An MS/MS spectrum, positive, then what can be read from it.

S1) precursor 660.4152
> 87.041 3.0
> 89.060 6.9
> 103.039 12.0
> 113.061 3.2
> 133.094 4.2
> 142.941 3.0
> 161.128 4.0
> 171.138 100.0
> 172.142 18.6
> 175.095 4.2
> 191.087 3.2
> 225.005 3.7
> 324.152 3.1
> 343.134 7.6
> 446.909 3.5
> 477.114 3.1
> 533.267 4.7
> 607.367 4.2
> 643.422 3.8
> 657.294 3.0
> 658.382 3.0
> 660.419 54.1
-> Ion formula probably C30H62NO14+. Class: Carboxylic acids and derivatives. It comes off at 5.0 min.
Assigned peaks: m/z 89.060 C4H9O2+; m/z 103.039 C4H7O3+; m/z 171.138 C10H19O2+; m/z 607.367 C30H55O12+ loss of 2 H2O + NH3; m/z 660.419 precursor

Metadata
Species: Homo sapiens
Mass spectrometer: maXis
Study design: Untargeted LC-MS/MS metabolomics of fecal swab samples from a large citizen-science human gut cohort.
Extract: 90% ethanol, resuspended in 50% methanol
Material: feces
Dataset: AmericanGut3K dataset
Tags: Fecal
